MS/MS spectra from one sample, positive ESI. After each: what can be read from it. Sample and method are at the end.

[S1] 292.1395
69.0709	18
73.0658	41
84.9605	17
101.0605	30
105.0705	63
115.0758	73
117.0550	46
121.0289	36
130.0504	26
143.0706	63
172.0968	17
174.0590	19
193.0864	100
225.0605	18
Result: Formula candidates: C12H22NO7+ (85% of fragment height). If C12H22NO7+: fragments: 193.0864 C11H13O3+, 172.0968 C8H14NO3+, 130.0504 C5H8NO3+, 121.0289 C7H5O2+, 117.0550 C5H9O3+, 115.0758 C6H11O2+, 105.0705 C8H9+, 101.0605 C5H9O2+, 73.0658 C4H9O+, 69.0709 C5H9+. Eluted at 376 s.

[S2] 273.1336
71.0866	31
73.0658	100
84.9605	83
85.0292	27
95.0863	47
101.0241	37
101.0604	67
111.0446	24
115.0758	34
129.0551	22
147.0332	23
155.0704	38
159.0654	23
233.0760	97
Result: Tentative composition C13H21O6+. (p = 0.53). Eluted at 377 s.
Peak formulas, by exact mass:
- 159.0654 = C7H11O4+ (loss of C6H10O2)
- 155.0704 = C8H11O3+ (loss of C5H10O3)
- 129.0551 = C6H9O3+ (loss of C7H12O3)
- 115.0758 = C6H11O2+ (loss of C7H10O4)
- 111.0446 = C6H7O2+ (loss of C7H14O4)
- 101.0604 = C5H9O2+ (loss of C8H12O4)
- 101.0241 = C4H5O3+ (loss of C9H16O3)
- 95.0863 = C7H11+ (loss of C6H10O6)
- 85.0292 = C4H5O2+ (loss of C9H16O4)
- 73.0658 = C4H9O+
- 71.0866 = C5H11+

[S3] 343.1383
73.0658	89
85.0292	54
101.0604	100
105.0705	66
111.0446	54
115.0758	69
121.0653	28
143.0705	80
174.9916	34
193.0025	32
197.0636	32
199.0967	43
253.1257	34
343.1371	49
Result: Tentative composition C16H23O8+. A better scan would help confirm this. (p = 0.80). Eluted at 379 s.
Peak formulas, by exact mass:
- 343.1371 = C16H23O8+ precursor
- 199.0967 = C10H15O4+ (loss of C6H8O4)
- 121.0653 = C8H9O+
- 115.0758 = C6H11O2+
- 111.0446 = C6H7O2+
- 105.0705 = C8H9+
- 101.0604 = C5H9O2+
- 85.0292 = C4H5O2+
- 73.0658 = C4H9O+

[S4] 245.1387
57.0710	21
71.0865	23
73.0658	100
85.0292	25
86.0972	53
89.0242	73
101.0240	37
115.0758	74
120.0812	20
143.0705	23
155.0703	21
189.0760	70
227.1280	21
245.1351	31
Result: Neutral losses: H2O to 227.1280, C4H8 to 189.0760. Low-mass fragments fit 120.0812 C8H10N+, 101.0240 C4H5O3+, 89.0242 C3H5O3+, 86.0972 C5H12N+, 85.0292 C4H5O2+, 73.0658 C4H9O+, 71.0865 C5H11+, 57.0710 C4H9+. Often a marker: 120.0812 (phenylalanine immonium), 86.0972 (leucine or isoleucine immonium); isomers are possible. Eluted at 380 s.

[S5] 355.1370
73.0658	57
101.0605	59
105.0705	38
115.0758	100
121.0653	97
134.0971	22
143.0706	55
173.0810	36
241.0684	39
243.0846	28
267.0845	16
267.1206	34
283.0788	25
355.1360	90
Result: Low-mass fragments fit 134.0971 C9H12N+, 105.0705 C8H9+, 101.0605 C5H9O2+, 73.0658 C4H9O+. Formula candidates: C15H24NaO8+ (89% of fragment height). Eluted at 380 s.

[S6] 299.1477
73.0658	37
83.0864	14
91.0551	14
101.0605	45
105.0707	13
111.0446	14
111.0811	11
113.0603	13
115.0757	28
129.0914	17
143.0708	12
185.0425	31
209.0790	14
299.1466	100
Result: Low-mass fragments fit 105.0707 C8H9+, 101.0605 C5H9O2+, 91.0551 C7H7+, 83.0864 C6H11+, 73.0658 C4H9O+. Often a marker: 91.0551 (benzyl or tropylium); isomers are possible. Eluted at 381 s.

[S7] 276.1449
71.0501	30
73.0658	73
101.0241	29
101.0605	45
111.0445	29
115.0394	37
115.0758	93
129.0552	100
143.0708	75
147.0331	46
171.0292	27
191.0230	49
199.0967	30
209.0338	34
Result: Tentative composition C12H22NO6+. (p = 0.52). Eluted at 381 s.
Peak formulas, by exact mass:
- 199.0967 = C10H15O4+ (loss of C2H7NO2)
- 129.0552 = C6H9O3+ (loss of C6H13NO3)
- 115.0758 = C6H11O2+ (loss of C6H11NO4)
- 115.0394 = C5H7O3+ (loss of C7H15NO3)
- 111.0445 = C6H7O2+ (loss of C6H15NO4)
- 101.0605 = C5H9O2+ (loss of C7H13NO4)
- 101.0241 = C4H5O3+ (loss of C8H17NO3)
- 73.0658 = C4H9O+
- 71.0501 = C4H7O+

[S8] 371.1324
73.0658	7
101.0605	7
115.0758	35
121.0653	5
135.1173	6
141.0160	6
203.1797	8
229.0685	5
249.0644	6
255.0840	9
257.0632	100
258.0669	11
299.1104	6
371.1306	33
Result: Low-mass fragments fit 135.1173 C10H15+, 101.0605 C5H9O2+, 73.0658 C4H9O+. Formula candidates: C15H24NaO9+ (87% of fragment height). Eluted at 382 s.

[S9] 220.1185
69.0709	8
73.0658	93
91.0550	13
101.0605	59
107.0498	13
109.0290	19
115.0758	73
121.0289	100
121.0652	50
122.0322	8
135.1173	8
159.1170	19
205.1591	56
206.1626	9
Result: Low-mass fragments fit 101.0605 C5H9O2+, 73.0658 C4H9O+, 69.0709 C5H9+. Eluted at 382 s.

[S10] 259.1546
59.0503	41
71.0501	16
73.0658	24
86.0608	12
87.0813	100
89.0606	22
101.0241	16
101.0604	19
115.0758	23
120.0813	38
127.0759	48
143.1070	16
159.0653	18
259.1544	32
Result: Low-mass fragments fit 120.0813 C8H10N+, 101.0604 C5H9O2+, 101.0241 C4H5O3+, 89.0606 C4H9O2+, 87.0813 C5H11O+, 86.0608 C4H8NO+, 73.0658 C4H9O+, 71.0501 C4H7O+, 59.0503 C3H7O+. Often a marker: 120.0813 (phenylalanine immonium), 89.0606 (polyethylene glycol unit); isomers are possible. Eluted at 382 s.

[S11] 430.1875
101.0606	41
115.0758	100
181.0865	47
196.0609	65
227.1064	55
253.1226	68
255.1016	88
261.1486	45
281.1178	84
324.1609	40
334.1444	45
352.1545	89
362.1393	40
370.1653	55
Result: Likely metal adduct ion. (p = 0.70). Eluted at 382 s.

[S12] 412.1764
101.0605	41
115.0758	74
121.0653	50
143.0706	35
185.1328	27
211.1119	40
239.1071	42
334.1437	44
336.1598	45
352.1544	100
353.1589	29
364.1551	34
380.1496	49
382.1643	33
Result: Probably not a sample metabolite as such: calcium adduct ion, CaC16H35NO6Cl+. (p = 0.50). Eluted at 384 s.

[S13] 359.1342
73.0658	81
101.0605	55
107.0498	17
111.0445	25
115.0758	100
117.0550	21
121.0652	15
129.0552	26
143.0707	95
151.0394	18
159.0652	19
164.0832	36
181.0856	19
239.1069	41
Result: Low-mass fragments fit 117.0550 C5H9O3+, 101.0605 C5H9O2+, 73.0658 C4H9O+. Formula candidates: C17H19N4O5+ (97% of fragment height). Eluted at 385 s.

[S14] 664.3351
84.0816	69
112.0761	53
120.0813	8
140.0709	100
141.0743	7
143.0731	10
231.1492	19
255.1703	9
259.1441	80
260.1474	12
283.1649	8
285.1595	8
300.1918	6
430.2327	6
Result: Low-mass fragments fit 120.0813 C8H10N+, 84.0816 C5H10N+. Often a marker: 84.0816 (lysine or pipecolate immonium); isomers are possible. Eluted at 385 s.

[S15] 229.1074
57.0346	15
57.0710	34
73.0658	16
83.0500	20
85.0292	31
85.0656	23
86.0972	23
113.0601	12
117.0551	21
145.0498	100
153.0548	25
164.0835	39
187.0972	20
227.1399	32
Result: Neutral losses: C2H2O to 187.0972, C6H10O4 to 83.0500. Low-mass fragments fit 117.0551 C5H9O3+, 86.0972 C5H12N+, 85.0656 C5H9O+, 85.0292 C4H5O2+, 83.0500 C5H7O+, 73.0658 C4H9O+, 57.0710 C4H9+, 57.0346 C3H5O+. Often a marker: 86.0972 (leucine or isoleucine immonium); isomers are possible. Eluted at 385 s.

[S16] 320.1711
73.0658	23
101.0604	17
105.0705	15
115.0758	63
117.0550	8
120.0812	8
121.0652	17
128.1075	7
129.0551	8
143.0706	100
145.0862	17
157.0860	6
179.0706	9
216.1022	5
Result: C14H26NO7+; most likely C14H22O7 as [M+NH4]+. No structure assigned. A better scan would help confirm this. (p = 0.78). Eluted at 388 s.
Peak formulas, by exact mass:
- 216.1022 = C13H14NO2+ (loss of CH12O5)
- 157.0860 = C8H13O3+ (loss of C6H13NO4)
- 145.0862 = C7H13O3+ (loss of C7H13NO4)
- 129.0551 = C6H9O3+ (loss of C8H17NO4)
- 121.0652 = C8H9O+ (loss of C6H17NO6)
- 117.0550 = C5H9O3+
- 115.0758 = C6H11O2+
- 105.0705 = C8H9+
- 101.0604 = C5H9O2+
- 73.0658 = C4H9O+

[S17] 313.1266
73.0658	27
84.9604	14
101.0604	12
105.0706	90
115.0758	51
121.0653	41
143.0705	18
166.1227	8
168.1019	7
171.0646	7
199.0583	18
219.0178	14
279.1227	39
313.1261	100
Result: Low-mass fragments fit 105.0706 C8H9+, 101.0604 C5H9O2+, 73.0658 C4H9O+. Eluted at 388 s.

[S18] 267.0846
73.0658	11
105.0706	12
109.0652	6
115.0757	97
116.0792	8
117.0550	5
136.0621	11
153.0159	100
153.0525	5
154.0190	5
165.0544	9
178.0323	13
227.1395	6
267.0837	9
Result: Low-mass fragments fit 105.0706 C8H9+, 73.0658 C4H9O+. Eluted at 388 s.

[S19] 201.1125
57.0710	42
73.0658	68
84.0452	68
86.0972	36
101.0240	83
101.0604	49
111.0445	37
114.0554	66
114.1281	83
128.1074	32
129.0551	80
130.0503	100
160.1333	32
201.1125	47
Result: Low-mass fragments fit 130.0503 C5H8NO3+, 101.0604 C5H9O2+, 101.0240 C4H5O3+, 73.0658 C4H9O+, 57.0710 C4H9+. Eluted at 388 s.

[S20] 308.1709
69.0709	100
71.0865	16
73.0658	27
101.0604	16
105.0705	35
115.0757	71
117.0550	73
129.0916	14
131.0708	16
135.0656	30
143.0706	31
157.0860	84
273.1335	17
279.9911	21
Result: Neutral losses: H2O + NH3 to 273.1335. Formula candidates: C13H26NO7+ (96% of fragment height). The first would be C13H22O7 as [M+NH4]+. If C13H26NO7+: peaks explained: 273.1335 C13H21O6+, 157.0860 C8H13O3+, 135.0656 C5H11O4+, 131.0708 C6H11O3+, 129.0916 C7H13O2+, 117.0550 C5H9O3+, 115.0757 C6H11O2+, 105.0705 C8H9+, 101.0604 C5H9O2+, 73.0658 C4H9O+, 71.0865 C5H11+, 69.0709 C5H9+. Eluted at 389 s.

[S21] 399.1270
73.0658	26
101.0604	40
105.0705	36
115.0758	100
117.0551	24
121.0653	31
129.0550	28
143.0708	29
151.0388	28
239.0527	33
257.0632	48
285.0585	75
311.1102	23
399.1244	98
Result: Formula candidates: C18H22F2N2O4P+ (96% of fragment height); C16H24NaO10+ (92% of fragment height). The first would be C18H21F2N2O4P as [M+H]+. If C18H22F2N2O4P+: peaks explained: 121.0653 C8H9O+, 73.0658 C4H9O+. Eluted at 390 s.

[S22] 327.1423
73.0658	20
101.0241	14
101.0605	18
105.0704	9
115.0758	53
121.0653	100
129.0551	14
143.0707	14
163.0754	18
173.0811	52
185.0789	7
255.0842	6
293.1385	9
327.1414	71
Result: Low-mass fragments fit 105.0704 C8H9+, 101.0605 C5H9O2+, 101.0241 C4H5O3+, 73.0658 C4H9O+. Formula candidates: C16H23O7+ (88% of fragment height). Eluted at 390 s.

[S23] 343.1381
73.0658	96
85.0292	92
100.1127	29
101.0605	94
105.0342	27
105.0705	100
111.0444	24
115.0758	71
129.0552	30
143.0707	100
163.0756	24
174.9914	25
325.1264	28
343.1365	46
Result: Tentative composition C16H23O8+. A better scan would help confirm this. (p = 0.72). Eluted at 391 s.
Peak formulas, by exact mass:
- 343.1365 = C16H23O8+ precursor
- 163.0756 = C10H11O2+ (loss of C6H12O6)
- 129.0552 = C6H9O3+
- 115.0758 = C6H11O2+
- 111.0444 = C6H7O2+
- 105.0705 = C8H9+
- 105.0342 = C7H5O+
- 101.0605 = C5H9O2+
- 85.0292 = C4H5O2+
- 73.0658 = C4H9O+

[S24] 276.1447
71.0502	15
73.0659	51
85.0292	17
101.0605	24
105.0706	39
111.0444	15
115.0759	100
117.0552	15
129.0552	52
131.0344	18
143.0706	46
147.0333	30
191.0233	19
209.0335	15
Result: Tentative composition C12H22NO6+. (p = 0.52). Eluted at 391 s.
Peak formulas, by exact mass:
- 131.0344 = C5H7O4+ (loss of C7H15NO2)
- 129.0552 = C6H9O3+ (loss of C6H13NO3)
- 117.0552 = C5H9O3+ (loss of C7H13NO3)
- 115.0759 = C6H11O2+ (loss of C6H11NO4)
- 111.0444 = C6H7O2+ (loss of C6H15NO4)
- 105.0706 = C8H9+ (loss of C4H13NO6)
- 101.0605 = C5H9O2+ (loss of C7H13NO4)
- 85.0292 = C4H5O2+ (loss of C8H17NO4)
- 73.0659 = C4H9O+
- 71.0502 = C4H7O+

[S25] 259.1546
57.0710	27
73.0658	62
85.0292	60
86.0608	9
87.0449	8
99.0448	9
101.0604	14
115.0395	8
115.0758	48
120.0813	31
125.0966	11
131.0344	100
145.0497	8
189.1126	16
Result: Low-mass fragments fit 120.0813 C8H10N+, 115.0395 C5H7O3+, 101.0604 C5H9O2+, 99.0448 C5H7O2+, 87.0449 C4H7O2+, 86.0608 C4H8NO+, 85.0292 C4H5O2+, 73.0658 C4H9O+, 57.0710 C4H9+. Often a marker: 120.0813 (phenylalanine immonium); isomers are possible. Eluted at 393 s.

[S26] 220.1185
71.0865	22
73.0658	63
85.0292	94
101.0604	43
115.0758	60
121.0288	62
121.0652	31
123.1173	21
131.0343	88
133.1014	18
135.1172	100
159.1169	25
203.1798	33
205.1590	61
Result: Low-mass fragments fit 101.0604 C5H9O2+, 85.0292 C4H5O2+, 73.0658 C4H9O+, 71.0865 C5H11+. Eluted at 393 s.

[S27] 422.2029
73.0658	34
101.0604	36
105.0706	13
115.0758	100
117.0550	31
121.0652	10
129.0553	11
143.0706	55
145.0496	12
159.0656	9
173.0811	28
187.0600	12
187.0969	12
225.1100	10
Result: Formula candidates: C18H32NO10+ (96% of fragment height). The first would be C18H28O10 as [M+NH4]+. If C18H32NO10+: main product ions: 187.0969 C9H15O4+, 187.0600 C8H11O5+, 173.0811 C8H13O4+, 159.0656 C7H11O4+, 145.0496 C6H9O4+, 129.0553 C6H9O3+, 121.0652 C8H9O+, 117.0550 C5H9O3+, 115.0758 C6H11O2+, 105.0706 C8H9+, 101.0604 C5H9O2+, 73.0658 C4H9O+. Eluted at 393 s.

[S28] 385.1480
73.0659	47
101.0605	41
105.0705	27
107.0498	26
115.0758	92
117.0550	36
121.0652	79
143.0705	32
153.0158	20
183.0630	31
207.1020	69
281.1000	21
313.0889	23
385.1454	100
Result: Low-mass fragments fit 117.0550 C5H9O3+, 105.0705 C8H9+, 101.0605 C5H9O2+, 73.0659 C4H9O+. Eluted at 394 s.

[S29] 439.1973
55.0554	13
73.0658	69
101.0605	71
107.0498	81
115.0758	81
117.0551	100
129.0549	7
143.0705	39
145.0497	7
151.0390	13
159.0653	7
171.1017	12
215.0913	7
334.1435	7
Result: Formula candidates: C22H31O9+ (89% of fragment height); C23H27N4O5+ (91% of fragment height). The first would be C22H30O9 as [M+H]+. If C22H31O9+: assigned ions: 215.0913 C10H15O5+, 171.1017 C9H15O3+, 159.0653 C7H11O4+, 151.0390 C8H7O3+, 145.0497 C6H9O4+, 129.0549 C6H9O3+, 117.0551 C5H9O3+, 115.0758 C6H11O2+, 107.0498 C7H7O+, 101.0605 C5H9O2+, 73.0658 C4H9O+, 55.0554 C4H7+. Eluted at 394 s.

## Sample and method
Sample origin: Fusarium fujikuroi
Instrument: Q Exactive
Run details: material: culture extract; treatment: conditioned medium of R. solanacearum ΔrmyA mutant (no ralsolamycin); medium: high-nitrogen ICI medium (60 mM NH4NO3)
Project: Fusarium
Repository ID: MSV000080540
